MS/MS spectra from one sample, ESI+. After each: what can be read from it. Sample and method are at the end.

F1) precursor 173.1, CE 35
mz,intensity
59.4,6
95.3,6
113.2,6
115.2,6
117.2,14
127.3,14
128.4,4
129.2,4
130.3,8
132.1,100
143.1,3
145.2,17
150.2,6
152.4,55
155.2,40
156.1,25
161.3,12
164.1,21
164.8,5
Best ion formula, uncertain: C8H17N2O2+. This spectrum alone may not be enough to confirm it. It comes off at 754 s.

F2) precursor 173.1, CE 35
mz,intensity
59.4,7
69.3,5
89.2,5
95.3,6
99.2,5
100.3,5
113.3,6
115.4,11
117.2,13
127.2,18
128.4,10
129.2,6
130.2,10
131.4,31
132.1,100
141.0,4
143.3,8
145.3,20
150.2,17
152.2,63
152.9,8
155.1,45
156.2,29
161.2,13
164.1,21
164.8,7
Best ion formula, uncertain: C8H17N2O2+. This spectrum alone may not be enough to confirm it. It comes off at 756 s.

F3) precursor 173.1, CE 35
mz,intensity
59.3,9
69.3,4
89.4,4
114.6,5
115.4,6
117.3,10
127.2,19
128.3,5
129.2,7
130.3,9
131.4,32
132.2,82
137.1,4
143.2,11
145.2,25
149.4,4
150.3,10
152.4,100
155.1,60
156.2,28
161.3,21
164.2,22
Best ion formula, uncertain: C8H17N2O2+. This spectrum alone may not be enough to confirm it. It comes off at 759 s.

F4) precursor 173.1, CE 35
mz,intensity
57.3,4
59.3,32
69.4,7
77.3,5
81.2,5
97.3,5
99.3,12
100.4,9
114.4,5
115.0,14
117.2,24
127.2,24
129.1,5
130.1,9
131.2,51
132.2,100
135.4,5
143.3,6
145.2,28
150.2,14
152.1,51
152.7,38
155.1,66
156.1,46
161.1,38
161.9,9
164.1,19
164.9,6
Best ion formula, uncertain: C8H17N2O2+. This spectrum alone may not be enough to confirm it. It comes off at 761 s.

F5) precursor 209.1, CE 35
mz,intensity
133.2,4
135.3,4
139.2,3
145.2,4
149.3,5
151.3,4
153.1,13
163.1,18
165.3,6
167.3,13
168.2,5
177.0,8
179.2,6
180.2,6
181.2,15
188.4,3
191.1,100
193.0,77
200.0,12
Best ion formula, uncertain: C11H17N2O2+. This spectrum alone may not be enough to confirm it. The spectrum may be mixed. It comes off at 767 s.

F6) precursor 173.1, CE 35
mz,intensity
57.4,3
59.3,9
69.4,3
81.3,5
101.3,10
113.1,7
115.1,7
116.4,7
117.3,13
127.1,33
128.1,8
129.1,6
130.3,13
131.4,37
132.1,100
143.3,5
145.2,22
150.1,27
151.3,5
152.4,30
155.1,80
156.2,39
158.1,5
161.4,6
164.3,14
Best ion formula, uncertain: C8H17N2O2+. This spectrum alone may not be enough to confirm it. It comes off at 769 s.

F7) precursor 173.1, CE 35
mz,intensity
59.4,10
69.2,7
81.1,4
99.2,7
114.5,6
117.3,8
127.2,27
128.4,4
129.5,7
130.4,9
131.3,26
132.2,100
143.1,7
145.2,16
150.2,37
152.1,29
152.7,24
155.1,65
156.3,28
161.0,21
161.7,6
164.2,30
Best ion formula, uncertain: C8H17N2O2+. This spectrum alone may not be enough to confirm it. It comes off at 771 s.

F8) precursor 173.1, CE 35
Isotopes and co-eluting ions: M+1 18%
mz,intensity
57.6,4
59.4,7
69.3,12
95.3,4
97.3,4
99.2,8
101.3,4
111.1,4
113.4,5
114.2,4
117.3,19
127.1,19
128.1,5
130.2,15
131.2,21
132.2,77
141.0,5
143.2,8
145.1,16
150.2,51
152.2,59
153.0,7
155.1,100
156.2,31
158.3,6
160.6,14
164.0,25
Best ion formula, uncertain: C8H17N2O2+. This spectrum alone may not be enough to confirm it. It comes off at 775 s.

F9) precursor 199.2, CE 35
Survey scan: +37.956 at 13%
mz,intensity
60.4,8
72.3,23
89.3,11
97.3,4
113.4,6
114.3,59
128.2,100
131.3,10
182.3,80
Best ion formula, uncertain: C10H23N4+. This spectrum alone may not be enough to confirm it. It comes off at 777 s.

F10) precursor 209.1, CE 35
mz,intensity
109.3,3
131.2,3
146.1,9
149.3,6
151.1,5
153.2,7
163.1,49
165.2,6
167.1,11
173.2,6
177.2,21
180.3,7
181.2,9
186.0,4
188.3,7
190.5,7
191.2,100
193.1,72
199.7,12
Best ion formula, uncertain: C11H17N2O2+. This spectrum alone may not be enough to confirm it. It comes off at 779 s.

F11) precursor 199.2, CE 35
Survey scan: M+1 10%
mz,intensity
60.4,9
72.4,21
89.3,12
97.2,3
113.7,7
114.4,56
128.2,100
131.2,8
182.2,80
Best ion formula, uncertain: C10H23N4+. This spectrum alone may not be enough to confirm it. It comes off at 783 s.

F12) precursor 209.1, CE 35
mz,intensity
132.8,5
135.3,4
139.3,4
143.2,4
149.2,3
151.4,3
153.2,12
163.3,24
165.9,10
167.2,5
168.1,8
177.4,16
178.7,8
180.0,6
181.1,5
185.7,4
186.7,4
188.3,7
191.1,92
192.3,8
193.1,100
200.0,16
Best ion formula, uncertain: C11H17N2O2+. This spectrum alone may not be enough to confirm it. It comes off at 789 s.

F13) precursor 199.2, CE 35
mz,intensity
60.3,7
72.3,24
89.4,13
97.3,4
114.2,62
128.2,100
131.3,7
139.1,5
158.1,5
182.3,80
Best ion formula, uncertain: C10H23N4+. This spectrum alone may not be enough to confirm it. It comes off at 790 s.

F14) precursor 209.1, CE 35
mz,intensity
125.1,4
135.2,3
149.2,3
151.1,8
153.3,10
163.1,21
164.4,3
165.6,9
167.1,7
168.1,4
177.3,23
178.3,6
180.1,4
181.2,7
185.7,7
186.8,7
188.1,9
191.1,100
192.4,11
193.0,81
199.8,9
Best ion formula, uncertain: C11H17N2O2+. This spectrum alone may not be enough to confirm it. It comes off at 791 s.

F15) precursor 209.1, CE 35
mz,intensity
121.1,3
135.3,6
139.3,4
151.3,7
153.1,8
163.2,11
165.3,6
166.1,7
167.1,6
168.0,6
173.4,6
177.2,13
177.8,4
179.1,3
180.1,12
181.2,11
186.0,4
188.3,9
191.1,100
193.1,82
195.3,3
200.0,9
Best ion formula, uncertain: C11H17N2O2+. This spectrum alone may not be enough to confirm it. It comes off at 793 s.

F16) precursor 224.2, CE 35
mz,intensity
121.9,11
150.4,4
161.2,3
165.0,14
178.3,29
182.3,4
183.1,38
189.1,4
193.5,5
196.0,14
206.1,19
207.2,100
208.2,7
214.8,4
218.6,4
Best ion formula, uncertain: C10H26NO4+. This spectrum alone may not be enough to confirm it. It comes off at 802 s.

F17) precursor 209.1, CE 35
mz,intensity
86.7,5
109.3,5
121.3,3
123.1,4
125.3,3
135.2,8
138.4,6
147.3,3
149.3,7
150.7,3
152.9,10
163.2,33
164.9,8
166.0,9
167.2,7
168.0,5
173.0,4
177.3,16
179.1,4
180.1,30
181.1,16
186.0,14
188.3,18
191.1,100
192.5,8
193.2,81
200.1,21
Best ion formula, uncertain: C11H17N2O2+. This spectrum alone may not be enough to confirm it. It comes off at 803 s.

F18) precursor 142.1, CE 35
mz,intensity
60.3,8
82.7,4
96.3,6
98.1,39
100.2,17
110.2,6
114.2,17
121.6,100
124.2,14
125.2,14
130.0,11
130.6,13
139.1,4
Best ion formula, uncertain: C6H12N3O+. This spectrum alone may not be enough to confirm it. It comes off at 806 s.

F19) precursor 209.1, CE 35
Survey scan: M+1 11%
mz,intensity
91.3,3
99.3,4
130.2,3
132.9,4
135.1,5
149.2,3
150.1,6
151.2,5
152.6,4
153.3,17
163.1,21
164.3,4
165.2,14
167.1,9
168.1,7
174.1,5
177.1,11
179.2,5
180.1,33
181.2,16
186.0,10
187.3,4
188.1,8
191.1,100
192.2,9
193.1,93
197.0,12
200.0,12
Best ion formula, uncertain: C11H17N2O2+. This spectrum alone may not be enough to confirm it. It comes off at 807 s.

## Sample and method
Source given for the study: Spinacia oleracea
Acquired on: LTQ-FT (Thermo Fisher Scientific)
This injection: organism: Spinacia oleracea; tissue: leaf; cultivar: Wasesaradaakari
Data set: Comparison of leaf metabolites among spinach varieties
